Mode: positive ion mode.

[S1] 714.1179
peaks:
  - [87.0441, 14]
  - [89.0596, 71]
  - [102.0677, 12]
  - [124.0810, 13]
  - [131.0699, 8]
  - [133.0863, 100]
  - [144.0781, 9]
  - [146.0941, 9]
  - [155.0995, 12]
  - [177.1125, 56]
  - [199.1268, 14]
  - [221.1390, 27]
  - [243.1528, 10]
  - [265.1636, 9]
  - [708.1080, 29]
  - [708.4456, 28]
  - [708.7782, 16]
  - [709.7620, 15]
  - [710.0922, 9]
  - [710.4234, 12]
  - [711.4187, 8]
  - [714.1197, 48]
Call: Low-mass fragments fit 133.0863 C6H13O3+, 131.0699 C6H11O3+, 89.0596 C4H9O2+, 87.0441 C4H7O2+. Often a marker: 133.0863 (polyethylene glycol unit), 89.0596 (polyethylene glycol unit); isomers are possible. Retention time: 251 s.

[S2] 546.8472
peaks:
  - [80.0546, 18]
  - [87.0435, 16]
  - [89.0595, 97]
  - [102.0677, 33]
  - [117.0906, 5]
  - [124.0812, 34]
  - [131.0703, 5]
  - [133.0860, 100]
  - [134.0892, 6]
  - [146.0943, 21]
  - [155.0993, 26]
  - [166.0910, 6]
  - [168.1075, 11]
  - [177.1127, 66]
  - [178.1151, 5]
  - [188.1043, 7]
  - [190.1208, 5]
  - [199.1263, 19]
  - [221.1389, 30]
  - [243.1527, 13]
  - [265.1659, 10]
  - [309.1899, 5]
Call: Low-mass fragments fit 133.0860 C6H13O3+, 131.0703 C6H11O3+, 117.0906 C6H13O2+, 89.0595 C4H9O2+, 87.0435 C4H7O2+. Often a marker: 133.0860 (polyethylene glycol unit), 89.0595 (polyethylene glycol unit); isomers are possible. Retention time: 252 s.

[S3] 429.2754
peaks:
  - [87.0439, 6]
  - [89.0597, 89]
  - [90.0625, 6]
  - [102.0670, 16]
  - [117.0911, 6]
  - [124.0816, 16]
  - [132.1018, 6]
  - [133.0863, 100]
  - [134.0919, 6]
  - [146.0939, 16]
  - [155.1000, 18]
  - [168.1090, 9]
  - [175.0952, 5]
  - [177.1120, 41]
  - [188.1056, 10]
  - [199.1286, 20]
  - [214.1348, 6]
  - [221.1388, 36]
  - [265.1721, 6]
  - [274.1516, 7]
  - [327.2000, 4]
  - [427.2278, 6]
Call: Low-mass fragments fit 133.0863 C6H13O3+, 132.1018 C6H14NO2+, 117.0911 C6H13O2+, 89.0597 C4H9O2+, 87.0439 C4H7O2+. Often a marker: 133.0863 (polyethylene glycol unit), 89.0597 (polyethylene glycol unit); isomers are possible. Retention time: 229 s.

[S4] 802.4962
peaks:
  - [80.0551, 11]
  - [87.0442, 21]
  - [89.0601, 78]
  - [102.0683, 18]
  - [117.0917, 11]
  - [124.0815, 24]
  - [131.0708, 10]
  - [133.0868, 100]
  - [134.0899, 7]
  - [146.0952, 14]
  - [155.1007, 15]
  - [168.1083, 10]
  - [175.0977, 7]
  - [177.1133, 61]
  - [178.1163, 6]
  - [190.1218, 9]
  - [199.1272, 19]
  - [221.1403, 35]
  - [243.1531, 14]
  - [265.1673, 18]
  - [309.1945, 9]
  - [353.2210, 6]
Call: Low-mass fragments fit 131.0708 C6H11O3+, 89.0601 C4H9O2+, 87.0442 C4H7O2+. Often a marker: 89.0601 (polyethylene glycol unit); isomers are possible. Retention time: 267 s.

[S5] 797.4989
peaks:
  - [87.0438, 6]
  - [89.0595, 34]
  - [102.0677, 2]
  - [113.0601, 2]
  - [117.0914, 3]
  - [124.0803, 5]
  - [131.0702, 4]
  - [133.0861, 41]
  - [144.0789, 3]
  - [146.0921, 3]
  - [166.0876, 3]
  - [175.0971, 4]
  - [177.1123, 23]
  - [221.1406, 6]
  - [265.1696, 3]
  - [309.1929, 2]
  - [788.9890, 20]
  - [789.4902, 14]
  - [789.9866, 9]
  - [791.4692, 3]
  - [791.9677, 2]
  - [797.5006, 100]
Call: Low-mass fragments fit 146.0921 C5H12N3O2+, 133.0861 C6H13O3+, 131.0702 C6H11O3+, 117.0914 C6H13O2+, 113.0601 C6H9O2+, 89.0595 C4H9O2+, 87.0438 C4H7O2+. Often a marker: 133.0861 (polyethylene glycol unit), 89.0595 (polyethylene glycol unit); isomers are possible. Retention time: 239 s.

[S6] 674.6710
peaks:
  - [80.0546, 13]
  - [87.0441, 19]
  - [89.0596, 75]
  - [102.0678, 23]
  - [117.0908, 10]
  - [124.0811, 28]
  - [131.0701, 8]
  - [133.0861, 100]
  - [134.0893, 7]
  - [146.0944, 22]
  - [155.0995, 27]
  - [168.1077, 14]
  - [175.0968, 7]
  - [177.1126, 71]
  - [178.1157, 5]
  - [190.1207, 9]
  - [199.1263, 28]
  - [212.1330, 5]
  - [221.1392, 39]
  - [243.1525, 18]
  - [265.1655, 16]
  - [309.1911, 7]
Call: Low-mass fragments fit 133.0861 C6H13O3+, 131.0701 C6H11O3+, 117.0908 C6H13O2+, 89.0596 C4H9O2+, 87.0441 C4H7O2+. Often a marker: 133.0861 (polyethylene glycol unit), 89.0596 (polyethylene glycol unit); isomers are possible. Retention time: 261 s.

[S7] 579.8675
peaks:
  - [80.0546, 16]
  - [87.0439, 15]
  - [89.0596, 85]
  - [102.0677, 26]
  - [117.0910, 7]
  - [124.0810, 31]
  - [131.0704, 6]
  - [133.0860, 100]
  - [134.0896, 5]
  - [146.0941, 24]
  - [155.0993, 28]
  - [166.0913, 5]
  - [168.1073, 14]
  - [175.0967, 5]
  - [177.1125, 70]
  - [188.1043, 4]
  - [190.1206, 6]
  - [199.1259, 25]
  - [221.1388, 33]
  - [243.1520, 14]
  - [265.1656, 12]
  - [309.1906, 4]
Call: Low-mass fragments fit 133.0860 C6H13O3+, 131.0704 C6H11O3+, 117.0910 C6H13O2+, 89.0596 C4H9O2+, 87.0439 C4H7O2+. Often a marker: 133.0860 (polyethylene glycol unit), 89.0596 (polyethylene glycol unit); isomers are possible. Retention time: 255 s.

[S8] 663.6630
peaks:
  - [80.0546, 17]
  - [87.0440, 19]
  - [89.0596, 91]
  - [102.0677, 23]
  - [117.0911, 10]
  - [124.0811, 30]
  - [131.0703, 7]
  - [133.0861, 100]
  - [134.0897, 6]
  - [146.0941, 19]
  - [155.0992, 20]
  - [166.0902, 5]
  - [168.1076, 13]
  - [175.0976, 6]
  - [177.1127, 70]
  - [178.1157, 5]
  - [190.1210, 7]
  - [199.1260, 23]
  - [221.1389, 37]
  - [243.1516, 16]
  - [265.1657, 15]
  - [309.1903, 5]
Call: Low-mass fragments fit 133.0861 C6H13O3+, 131.0703 C6H11O3+, 117.0911 C6H13O2+, 89.0596 C4H9O2+, 87.0440 C4H7O2+. Often a marker: 133.0861 (polyethylene glycol unit), 89.0596 (polyethylene glycol unit); isomers are possible. Retention time: 260 s.

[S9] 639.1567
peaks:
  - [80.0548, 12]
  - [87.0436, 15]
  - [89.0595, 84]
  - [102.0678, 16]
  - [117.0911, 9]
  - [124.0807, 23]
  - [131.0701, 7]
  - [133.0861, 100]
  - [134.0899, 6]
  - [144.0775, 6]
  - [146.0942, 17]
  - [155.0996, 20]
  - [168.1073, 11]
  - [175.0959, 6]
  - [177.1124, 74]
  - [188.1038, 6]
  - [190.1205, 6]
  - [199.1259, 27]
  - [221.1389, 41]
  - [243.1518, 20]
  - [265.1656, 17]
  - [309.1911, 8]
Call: Low-mass fragments fit 133.0861 C6H13O3+, 131.0701 C6H11O3+, 117.0911 C6H13O2+, 89.0595 C4H9O2+, 87.0436 C4H7O2+. Often a marker: 133.0861 (polyethylene glycol unit), 89.0595 (polyethylene glycol unit); isomers are possible. Retention time: 258 s.

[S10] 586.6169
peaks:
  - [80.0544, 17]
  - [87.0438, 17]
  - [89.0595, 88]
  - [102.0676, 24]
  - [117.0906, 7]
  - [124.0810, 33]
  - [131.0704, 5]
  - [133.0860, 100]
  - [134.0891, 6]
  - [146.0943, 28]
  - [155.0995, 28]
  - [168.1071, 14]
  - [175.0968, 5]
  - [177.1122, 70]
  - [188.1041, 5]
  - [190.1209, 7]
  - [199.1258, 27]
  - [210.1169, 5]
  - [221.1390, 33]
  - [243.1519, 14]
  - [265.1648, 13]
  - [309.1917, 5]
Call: Low-mass fragments fit 133.0860 C6H13O3+, 131.0704 C6H11O3+, 117.0906 C6H13O2+, 89.0595 C4H9O2+, 87.0438 C4H7O2+. Often a marker: 133.0860 (polyethylene glycol unit), 89.0595 (polyethylene glycol unit); isomers are possible. Retention time: 256 s.

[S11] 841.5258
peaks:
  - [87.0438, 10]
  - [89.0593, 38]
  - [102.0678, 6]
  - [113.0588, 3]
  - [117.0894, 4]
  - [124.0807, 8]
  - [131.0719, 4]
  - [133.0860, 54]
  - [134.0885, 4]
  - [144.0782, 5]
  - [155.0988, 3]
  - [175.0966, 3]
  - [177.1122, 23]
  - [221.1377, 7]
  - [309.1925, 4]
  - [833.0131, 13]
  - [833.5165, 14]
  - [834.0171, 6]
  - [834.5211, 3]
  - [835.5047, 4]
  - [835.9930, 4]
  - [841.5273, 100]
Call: Low-mass fragments fit 133.0860 C6H13O3+, 89.0593 C4H9O2+, 87.0438 C4H7O2+. Often a marker: 133.0860 (polyethylene glycol unit), 89.0593 (polyethylene glycol unit); isomers are possible. Retention time: 242 s.

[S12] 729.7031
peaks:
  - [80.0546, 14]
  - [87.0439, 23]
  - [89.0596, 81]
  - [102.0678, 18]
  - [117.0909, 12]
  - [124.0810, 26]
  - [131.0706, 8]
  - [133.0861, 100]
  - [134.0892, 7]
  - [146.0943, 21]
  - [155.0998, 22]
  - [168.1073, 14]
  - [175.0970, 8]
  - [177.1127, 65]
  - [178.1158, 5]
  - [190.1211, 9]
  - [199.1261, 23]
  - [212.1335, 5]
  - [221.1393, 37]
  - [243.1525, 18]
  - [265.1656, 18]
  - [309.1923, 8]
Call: Low-mass fragments fit 133.0861 C6H13O3+, 131.0706 C6H11O3+, 117.0909 C6H13O2+, 89.0596 C4H9O2+, 87.0439 C4H7O2+. Often a marker: 133.0861 (polyethylene glycol unit), 89.0596 (polyethylene glycol unit); isomers are possible. Retention time: 264 s.

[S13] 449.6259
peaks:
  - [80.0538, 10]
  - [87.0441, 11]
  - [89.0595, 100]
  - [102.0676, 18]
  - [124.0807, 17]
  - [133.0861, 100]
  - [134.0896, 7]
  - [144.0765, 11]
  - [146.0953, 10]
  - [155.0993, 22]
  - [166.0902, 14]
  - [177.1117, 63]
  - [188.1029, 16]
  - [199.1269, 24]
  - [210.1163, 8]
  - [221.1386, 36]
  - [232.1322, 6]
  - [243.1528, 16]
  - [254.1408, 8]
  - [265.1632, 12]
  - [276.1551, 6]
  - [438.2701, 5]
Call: Low-mass fragments fit 144.0765 C5H10N3O2+, 133.0861 C6H13O3+, 89.0595 C4H9O2+, 87.0441 C4H7O2+. Often a marker: 133.0861 (polyethylene glycol unit), 89.0595 (polyethylene glycol unit); isomers are possible. Retention time: 230 s.

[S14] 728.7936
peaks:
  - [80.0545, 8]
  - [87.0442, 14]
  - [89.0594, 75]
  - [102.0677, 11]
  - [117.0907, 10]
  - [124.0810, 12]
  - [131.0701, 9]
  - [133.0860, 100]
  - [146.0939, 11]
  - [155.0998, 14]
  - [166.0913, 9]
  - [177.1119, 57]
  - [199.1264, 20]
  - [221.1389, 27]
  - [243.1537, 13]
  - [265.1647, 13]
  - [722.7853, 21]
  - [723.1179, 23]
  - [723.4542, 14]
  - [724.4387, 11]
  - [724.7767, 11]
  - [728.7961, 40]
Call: Low-mass fragments fit 133.0860 C6H13O3+, 131.0701 C6H11O3+, 117.0907 C6H13O2+, 89.0594 C4H9O2+, 87.0442 C4H7O2+. Often a marker: 133.0860 (polyethylene glycol unit), 89.0594 (polyethylene glycol unit); isomers are possible. Retention time: 252 s.

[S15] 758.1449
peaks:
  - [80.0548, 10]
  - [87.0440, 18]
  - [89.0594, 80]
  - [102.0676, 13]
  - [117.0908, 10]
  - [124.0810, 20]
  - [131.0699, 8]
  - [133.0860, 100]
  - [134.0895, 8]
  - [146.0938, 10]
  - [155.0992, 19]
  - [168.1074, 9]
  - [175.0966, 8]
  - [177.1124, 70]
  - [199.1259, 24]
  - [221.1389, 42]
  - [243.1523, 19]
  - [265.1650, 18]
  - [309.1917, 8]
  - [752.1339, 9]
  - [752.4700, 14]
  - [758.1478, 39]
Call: Low-mass fragments fit 133.0860 C6H13O3+, 131.0699 C6H11O3+, 117.0908 C6H13O2+, 89.0594 C4H9O2+, 87.0440 C4H7O2+. Often a marker: 133.0860 (polyethylene glycol unit), 89.0594 (polyethylene glycol unit); isomers are possible. Retention time: 254 s.

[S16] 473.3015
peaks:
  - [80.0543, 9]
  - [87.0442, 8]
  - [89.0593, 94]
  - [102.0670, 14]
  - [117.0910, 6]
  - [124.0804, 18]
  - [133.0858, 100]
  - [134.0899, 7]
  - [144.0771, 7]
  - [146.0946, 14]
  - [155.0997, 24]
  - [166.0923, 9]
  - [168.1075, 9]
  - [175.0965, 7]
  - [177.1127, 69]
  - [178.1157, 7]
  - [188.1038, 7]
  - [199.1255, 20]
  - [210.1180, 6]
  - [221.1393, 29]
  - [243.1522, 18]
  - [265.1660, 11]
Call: Low-mass fragments fit 144.0771 C5H10N3O2+, 133.0858 C6H13O3+, 117.0910 C6H13O2+, 89.0593 C4H9O2+, 87.0442 C4H7O2+. Often a marker: 133.0858 (polyethylene glycol unit), 89.0593 (polyethylene glycol unit); isomers are possible. Retention time: 233 s.

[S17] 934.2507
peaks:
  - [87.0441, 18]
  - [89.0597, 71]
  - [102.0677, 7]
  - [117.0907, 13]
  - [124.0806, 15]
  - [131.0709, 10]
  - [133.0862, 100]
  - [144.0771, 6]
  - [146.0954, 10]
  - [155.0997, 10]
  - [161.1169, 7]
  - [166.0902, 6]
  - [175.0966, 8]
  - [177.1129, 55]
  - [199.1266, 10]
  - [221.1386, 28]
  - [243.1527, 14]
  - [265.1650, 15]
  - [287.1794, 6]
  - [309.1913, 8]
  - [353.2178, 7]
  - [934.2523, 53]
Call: Low-mass fragments fit 161.1169 C8H17O3+, 144.0771 C5H10N3O2+, 133.0862 C6H13O3+, 117.0907 C6H13O2+, 89.0597 C4H9O2+, 87.0441 C4H7O2+. Often a marker: 133.0862 (polyethylene glycol unit), 89.0597 (polyethylene glycol unit); isomers are possible. Retention time: 262 s.

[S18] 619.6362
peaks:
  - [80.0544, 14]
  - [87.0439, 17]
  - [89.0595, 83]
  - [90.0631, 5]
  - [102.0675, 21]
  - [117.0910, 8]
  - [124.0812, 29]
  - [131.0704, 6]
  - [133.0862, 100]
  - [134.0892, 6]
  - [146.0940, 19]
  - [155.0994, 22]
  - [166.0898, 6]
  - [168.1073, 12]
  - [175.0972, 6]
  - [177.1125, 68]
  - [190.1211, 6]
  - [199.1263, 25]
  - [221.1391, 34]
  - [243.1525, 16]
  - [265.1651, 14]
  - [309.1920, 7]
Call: Low-mass fragments fit 133.0862 C6H13O3+, 131.0704 C6H11O3+, 117.0910 C6H13O2+, 89.0595 C4H9O2+, 87.0439 C4H7O2+. Often a marker: 133.0862 (polyethylene glycol unit), 89.0595 (polyethylene glycol unit); isomers are possible. Retention time: 257 s.

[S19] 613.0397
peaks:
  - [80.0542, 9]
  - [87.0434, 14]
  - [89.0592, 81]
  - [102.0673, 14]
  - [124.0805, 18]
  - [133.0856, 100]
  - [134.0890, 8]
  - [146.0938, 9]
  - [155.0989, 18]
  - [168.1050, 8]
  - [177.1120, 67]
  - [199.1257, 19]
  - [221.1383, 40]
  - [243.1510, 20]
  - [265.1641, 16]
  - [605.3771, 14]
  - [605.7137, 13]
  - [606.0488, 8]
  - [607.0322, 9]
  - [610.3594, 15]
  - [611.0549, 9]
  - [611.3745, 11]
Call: Low-mass fragments fit 133.0856 C6H13O3+, 89.0592 C4H9O2+. Often a marker: 133.0856 (polyethylene glycol unit), 89.0592 (polyethylene glycol unit); isomers are possible. Retention time: 245 s.

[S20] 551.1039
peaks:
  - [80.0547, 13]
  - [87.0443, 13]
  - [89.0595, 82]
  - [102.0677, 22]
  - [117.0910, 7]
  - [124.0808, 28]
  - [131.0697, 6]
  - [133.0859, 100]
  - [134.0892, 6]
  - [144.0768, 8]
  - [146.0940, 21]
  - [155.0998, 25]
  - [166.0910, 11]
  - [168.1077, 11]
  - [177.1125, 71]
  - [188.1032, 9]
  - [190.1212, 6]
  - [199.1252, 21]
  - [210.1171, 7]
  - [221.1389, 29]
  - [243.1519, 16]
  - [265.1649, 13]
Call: Low-mass fragments fit 144.0768 C5H10N3O2+, 133.0859 C6H13O3+, 117.0910 C6H13O2+, 89.0595 C4H9O2+, 87.0443 C4H7O2+. Often a marker: 133.0859 (polyethylene glycol unit), 89.0595 (polyethylene glycol unit); isomers are possible. Retention time: 252 s.

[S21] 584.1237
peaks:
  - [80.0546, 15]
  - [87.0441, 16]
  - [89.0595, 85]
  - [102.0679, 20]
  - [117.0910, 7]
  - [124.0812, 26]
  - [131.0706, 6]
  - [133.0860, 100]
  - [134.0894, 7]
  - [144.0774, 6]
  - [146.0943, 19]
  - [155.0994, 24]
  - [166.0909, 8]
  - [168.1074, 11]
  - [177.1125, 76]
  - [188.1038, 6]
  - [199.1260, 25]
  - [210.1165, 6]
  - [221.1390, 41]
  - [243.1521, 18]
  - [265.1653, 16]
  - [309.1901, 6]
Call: Low-mass fragments fit 133.0860 C6H13O3+, 131.0706 C6H11O3+, 117.0910 C6H13O2+, 89.0595 C4H9O2+, 87.0441 C4H7O2+. Often a marker: 133.0860 (polyethylene glycol unit), 89.0595 (polyethylene glycol unit); isomers are possible. Retention time: 255 s.

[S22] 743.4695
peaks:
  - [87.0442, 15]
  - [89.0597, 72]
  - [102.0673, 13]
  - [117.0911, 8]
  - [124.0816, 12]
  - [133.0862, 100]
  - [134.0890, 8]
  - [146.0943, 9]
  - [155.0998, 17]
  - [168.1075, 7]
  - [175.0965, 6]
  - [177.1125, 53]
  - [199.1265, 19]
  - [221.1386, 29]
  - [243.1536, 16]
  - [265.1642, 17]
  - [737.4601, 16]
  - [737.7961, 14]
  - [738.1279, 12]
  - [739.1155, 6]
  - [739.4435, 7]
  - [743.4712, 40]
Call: Low-mass fragments fit 133.0862 C6H13O3+, 117.0911 C6H13O2+, 89.0597 C4H9O2+, 87.0442 C4H7O2+. Often a marker: 133.0862 (polyethylene glycol unit), 89.0597 (polyethylene glycol unit); isomers are possible. Retention time: 253 s.

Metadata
Sample origin: Homo sapiens
MS platform: maXis impact HD
Study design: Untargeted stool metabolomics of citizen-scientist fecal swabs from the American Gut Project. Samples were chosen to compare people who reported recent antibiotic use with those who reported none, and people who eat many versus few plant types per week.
Material: stool (fecal swab)
Method: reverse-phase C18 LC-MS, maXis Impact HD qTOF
Extract: 90% ethanol-water
Study: American Gut Phase 1 - Metabolomics
Keywords: human, stool, fecal, metabolome
